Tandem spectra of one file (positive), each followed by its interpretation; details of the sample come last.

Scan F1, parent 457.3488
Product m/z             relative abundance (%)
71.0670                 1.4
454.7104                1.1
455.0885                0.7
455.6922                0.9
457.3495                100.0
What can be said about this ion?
Best ion formula, uncertain: C24H50NaO6+. A better scan would help confirm this. Retention 476 s.

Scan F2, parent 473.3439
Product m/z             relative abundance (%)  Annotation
60.0644                 3.1
305.1555                30.5                    C12H26NaO7+
305.2036                1.5
369.2278                6.2
422.0276                3.4
473.3466                100.0                   precursor
What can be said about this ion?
[M+Na]+ of C24H50O7; probably Hexaethylene glycol monododecyl ether, CCCCCCCCCCCCOCCOCCOCCOCCOCCOCCO or a near isomer. Estimated probability 0.70. Retention 476 s.
Ranked candidates for C24H50O7 [M+Na]+: Hexaethylene glycol monododecyl ether, CCCCCCCCCCCCOCCOCCOCCOCCOCCOCCO 0.70; something else 0.30

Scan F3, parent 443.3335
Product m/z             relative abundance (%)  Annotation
73.0277                 18.0                    C3H5O2+
81.0705                 17.4                    C6H9+
81.0924                 3.1
81.1110                 1.1
102.1264                5.4
109.9288                3.8
109.9534                0.6
161.1320                24.5                    C12H17+
161.1688                1.3
161.1993                1.2
423.2141                13.2
425.3928                12.2
425.4843                0.7
441.0714                5.9
443.3364                100.0                   precursor
What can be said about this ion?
Best ion formula, uncertain: C23H48NaO6+. A better scan would help confirm this. Estimated probability 0.80. Retention 477 s.
Ranked candidates for C23H48O6 [M+Na]+: 2-[2-[2-[2-(2-tridecoxyethoxy)ethoxy]ethoxy]ethoxy]ethanol, CCCCCCCCCCCCCOCCOCCOCCOCCOCCO 0.19; CC(C)CCCCCCCCCCOCCOCCOCCOCCOCCO 0.04; something else 0.77

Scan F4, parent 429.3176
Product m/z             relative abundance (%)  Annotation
51.9756                 21.6
57.0686                 100.0                   C4H9+
57.0828                 15.1
261.1332                39.8
365.8434                4.4
426.7791                5.1
429.3209                77.2                    precursor
What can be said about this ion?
Best ion formula, uncertain: C22H46NaO6+. A better scan would help confirm this. Estimated probability 0.79. Retention 493 s.

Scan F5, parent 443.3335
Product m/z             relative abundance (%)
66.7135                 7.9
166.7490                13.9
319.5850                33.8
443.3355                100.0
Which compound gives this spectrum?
Best ion formula, uncertain: C23H48NaO6+. A better scan would help confirm this. Retention 498 s.

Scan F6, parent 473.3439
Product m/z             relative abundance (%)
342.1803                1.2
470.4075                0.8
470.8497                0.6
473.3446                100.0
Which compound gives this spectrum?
Best ion formula, uncertain: C24H50NaO7+. A better scan would help confirm this. Retention 503 s.

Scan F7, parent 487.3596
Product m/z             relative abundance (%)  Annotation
57.0692                 12.7                    C4H9+
60.0430                 4.5
60.0577                 1.2
107.1318                2.5
259.3071                1.9
307.0532                0.8
487.3612                100.0                   precursor
What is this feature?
Best ion formula, uncertain: C25H52NaO7+. A better scan would help confirm this. Estimated probability 0.78. Retention 504 s.
Ranked candidates for C25H52O7 [M+Na]+: CCCCCCCCCCCCCOCCOCCOCCOCCOCCOCCO 0.35; CC(C)CCCCCCCCCCOCCOCCOCCOCCOCCOCCO 0.03; something else 0.62

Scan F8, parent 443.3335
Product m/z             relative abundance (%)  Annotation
45.0322                 17.6                    C2H5O+
96.0440                 3.2
261.1298                20.9                    C10H22NaO6+
262.2368                3.7
443.3341                100.0                   precursor
Best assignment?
Best ion formula, uncertain: C23H48NaO6+. A better scan would help confirm this. Estimated probability 0.85. Retention 506 s.
Ranked candidates for C23H48O6 [M+Na]+: 2-[2-[2-[2-(2-tridecoxyethoxy)ethoxy]ethoxy]ethoxy]ethanol, CCCCCCCCCCCCCOCCOCCOCCOCCOCCO 0.19; CC(C)CCCCCCCCCCOCCOCCOCCOCCOCCO 0.03; CCCCCCCCCC(CCC)OCCOCCOCCOCCOCCO 0.03; something else 0.75

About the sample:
Source: Thapsia garganica
Preparation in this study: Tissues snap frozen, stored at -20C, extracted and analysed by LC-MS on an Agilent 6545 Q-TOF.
Title: Thapsia Chemical Defense
Keywords: Thapsia, Chemical defense, Thapsigargin, Nortrilobolide
MassIVE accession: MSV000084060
